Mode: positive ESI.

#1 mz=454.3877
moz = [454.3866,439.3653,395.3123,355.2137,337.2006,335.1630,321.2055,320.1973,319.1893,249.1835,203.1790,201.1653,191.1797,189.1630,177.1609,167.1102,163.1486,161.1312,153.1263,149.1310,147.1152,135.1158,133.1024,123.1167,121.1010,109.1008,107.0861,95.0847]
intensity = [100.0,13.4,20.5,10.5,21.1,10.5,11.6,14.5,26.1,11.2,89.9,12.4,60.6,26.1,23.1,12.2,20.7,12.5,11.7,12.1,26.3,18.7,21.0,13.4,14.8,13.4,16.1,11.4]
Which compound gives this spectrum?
Ion formula probably C27H52NO4+. Eluted at 10.3 min.
Fragment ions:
95.0847: C7H11+
107.0861: C8H11+
109.1008: C8H13+
121.1010: C9H13+
123.1167: C9H15+
135.1158: C10H15+
153.1263: C10H17O+
161.1312: C12H17+
163.1486: C12H19+
189.1630: C14H21+
191.1797: C14H23+
203.1790: C15H23+
249.1835: C16H25O2+
395.3123: C24H43O4+ loss of C3H9N
454.3866: C27H52NO4+ (precursor)

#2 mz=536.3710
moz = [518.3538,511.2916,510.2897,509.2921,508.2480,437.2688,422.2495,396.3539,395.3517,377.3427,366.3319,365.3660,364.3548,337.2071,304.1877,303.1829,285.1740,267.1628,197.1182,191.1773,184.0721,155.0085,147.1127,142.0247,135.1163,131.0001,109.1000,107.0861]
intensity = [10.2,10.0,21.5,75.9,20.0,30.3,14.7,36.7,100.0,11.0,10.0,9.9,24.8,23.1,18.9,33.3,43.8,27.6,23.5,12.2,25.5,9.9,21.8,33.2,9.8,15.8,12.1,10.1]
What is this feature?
Ion formula probably C27H55NO7P+. Eluted at 10.3 min.

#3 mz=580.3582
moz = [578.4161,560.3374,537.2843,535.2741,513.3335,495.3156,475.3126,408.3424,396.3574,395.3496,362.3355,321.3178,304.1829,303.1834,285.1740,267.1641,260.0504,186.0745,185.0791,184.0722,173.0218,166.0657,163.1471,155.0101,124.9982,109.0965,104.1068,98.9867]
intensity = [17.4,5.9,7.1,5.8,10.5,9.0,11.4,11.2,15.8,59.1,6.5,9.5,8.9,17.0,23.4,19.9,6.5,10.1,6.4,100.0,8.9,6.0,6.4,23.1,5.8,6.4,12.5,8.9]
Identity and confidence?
Tentatively the lipid LPS 22:1 (C28H54NO9P, [M+H]+). Eluted at 10.3 min.
Fragment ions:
104.1068: C5H14NO+
155.0101: C3H8O5P+
163.1471: C12H19+
166.0657: C12H8N+
303.1834: C18H25NO3+•
395.3496: C25H47O3+

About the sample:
Sample origin: Mus musculus
Instrument: maXis
Preparation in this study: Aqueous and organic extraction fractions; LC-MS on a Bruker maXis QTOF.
Extract: aqueous
Dataset: Mouse dataset
MassIVE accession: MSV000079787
